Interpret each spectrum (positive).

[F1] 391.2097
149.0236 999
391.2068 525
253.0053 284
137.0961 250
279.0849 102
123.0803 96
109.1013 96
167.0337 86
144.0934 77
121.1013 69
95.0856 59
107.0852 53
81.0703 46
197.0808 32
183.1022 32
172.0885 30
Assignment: Small ions: 137.0961 C9H13O+, 123.0803 C8H11O+, 109.1013 C8H13+. Formula candidates: C20H32NaO6+ 0.09. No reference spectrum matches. It comes off at 633 s.

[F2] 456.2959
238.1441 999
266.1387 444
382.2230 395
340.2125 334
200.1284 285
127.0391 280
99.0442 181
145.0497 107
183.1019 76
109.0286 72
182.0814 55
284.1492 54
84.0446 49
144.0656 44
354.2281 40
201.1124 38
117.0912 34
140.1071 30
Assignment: Best ion formula, uncertain: C24H42NO7+. It comes off at 631 s.

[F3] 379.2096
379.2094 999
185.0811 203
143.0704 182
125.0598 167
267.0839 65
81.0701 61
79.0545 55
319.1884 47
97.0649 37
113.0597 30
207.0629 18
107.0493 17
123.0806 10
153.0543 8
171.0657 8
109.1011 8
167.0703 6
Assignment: Mass differences fit C2H4O2 to 319.1884. Ion C19H32NaO6+, likely [M+Na]+ of C19H32O6; structure open. It comes off at 643 s.

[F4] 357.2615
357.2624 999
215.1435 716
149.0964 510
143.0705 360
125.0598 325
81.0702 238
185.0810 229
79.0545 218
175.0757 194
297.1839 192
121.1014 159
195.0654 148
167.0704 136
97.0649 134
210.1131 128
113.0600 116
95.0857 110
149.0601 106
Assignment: Ion C18H38NaO5+, likely [M+Na]+ of C18H38O5; structure open. Another ion of the same compound would help confirm this. It comes off at 643 s.

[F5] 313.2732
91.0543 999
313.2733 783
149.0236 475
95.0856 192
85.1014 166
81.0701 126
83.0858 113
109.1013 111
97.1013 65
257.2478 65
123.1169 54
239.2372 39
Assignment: A weak lead: MG 16:0, C19H38O4, [M+H-H2O]+. It comes off at 631 s.

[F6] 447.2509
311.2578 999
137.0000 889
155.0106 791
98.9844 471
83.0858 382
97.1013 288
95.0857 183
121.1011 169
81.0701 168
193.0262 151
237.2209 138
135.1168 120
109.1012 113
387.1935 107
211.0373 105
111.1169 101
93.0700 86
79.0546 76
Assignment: Small ions: 97.1013 C7H13+, 95.0857 C7H11+, 83.0858 C6H11+. Formula candidates: C22H40O7P+ 0.42. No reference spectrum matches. It comes off at 629 s.

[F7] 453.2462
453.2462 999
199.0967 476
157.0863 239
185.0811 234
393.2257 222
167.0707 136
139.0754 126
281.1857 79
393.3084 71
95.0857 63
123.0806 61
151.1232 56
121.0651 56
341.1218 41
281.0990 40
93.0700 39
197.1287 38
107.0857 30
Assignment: Mass differences fit C2H4O2 to 393.2257. Small ions: 167.0707 C9H11O3+, 157.0863 C8H13O3+, 95.0857 C7H11+. Formula candidates: C20H33N6O6+ 0.31; C22H38NaO8+ 0.17. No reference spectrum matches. It comes off at 635 s.

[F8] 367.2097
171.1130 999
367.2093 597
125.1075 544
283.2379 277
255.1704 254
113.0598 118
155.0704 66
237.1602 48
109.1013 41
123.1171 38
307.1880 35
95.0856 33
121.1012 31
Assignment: Best ion formula, uncertain: C18H32NaO6+. A better scan would help confirm this. It comes off at 632 s.

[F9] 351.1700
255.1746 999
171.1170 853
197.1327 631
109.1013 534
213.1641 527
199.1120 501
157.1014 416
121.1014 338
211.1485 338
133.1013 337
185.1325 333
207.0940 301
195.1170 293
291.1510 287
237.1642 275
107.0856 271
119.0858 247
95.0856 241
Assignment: Small ions: 171.1170 C13H15+, 157.1014 C12H13+, 109.1013 C8H13+. Formula candidates: C21H23N2O3+ 0.47. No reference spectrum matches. It comes off at 641 s.

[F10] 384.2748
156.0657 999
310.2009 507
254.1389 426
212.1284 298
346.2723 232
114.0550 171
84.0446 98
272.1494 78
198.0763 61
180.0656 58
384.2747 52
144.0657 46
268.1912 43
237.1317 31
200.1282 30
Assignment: Best ion formula, uncertain: C21H38NO5+. It comes off at 637 s.

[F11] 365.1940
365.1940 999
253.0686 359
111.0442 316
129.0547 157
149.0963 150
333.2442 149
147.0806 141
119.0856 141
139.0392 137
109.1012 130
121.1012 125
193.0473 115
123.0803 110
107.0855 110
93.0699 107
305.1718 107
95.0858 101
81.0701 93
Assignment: Ion C18H30NaO6+, likely [M+Na]+ of C18H30O6; structure open. It comes off at 640 s.

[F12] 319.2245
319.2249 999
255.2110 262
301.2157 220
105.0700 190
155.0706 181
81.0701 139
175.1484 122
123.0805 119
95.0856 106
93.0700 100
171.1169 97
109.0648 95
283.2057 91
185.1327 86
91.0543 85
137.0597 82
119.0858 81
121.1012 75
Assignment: The ion is C18H32NaO3+. Another ion of the same compound would help confirm this. It comes off at 632 s.

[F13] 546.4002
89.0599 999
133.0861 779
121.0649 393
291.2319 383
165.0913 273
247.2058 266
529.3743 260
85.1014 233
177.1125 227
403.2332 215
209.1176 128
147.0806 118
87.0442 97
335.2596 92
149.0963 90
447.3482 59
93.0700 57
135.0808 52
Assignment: Mass differences fit NH3 to 529.3743. Tentatively CCCCCCCCCc1ccc(OCCOCCOCCOCCOCCOCCOCCO)cc1 or a related isomer (C29H52O8, [M+NH4]+). It comes off at 642 s.
Possible structures for C29H52O8 [M+NH4]+ (probability): CCCCCCCCCc1ccc(OCCOCCOCCOCCOCCOCCOCCO)cc1: 22% | CCCCCCC(C)(C)c1ccc(OCCOCCOCCOCCOCCOCCOCCO)cc1: 18% | none of these: 60%

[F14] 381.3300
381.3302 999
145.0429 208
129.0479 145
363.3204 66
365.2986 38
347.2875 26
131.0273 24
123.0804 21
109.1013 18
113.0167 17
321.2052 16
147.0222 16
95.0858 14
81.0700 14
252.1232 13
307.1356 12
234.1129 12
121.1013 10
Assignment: Mass differences fit H2O to 363.3204. Small ions: 123.0804 C8H11O+, 109.1013 C8H13+, 95.0858 C7H11+. Formula: undetermined. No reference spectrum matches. It comes off at 635 s.

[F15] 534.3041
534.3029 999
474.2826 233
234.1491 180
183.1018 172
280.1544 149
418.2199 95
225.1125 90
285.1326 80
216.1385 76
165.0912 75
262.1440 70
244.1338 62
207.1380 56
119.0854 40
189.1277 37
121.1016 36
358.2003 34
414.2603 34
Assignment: Mass differences fit C2H4O2 to 474.2826. Ion C27H45NNaO8+, likely [M+Na]+ of C27H45NO8; structure open. It comes off at 638 s.

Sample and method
Source: Pseudo-nitzschia multiseries
MS platform: Q-Exactive
Preparation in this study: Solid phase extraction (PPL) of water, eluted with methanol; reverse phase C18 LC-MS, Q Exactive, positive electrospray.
Extract: unfiltered
Material: culture dissolved organic matter
Project: Pseudonitzschia Metabolomes
Tags: Pseudonitzschia, DOM, Non-targted metabolomics
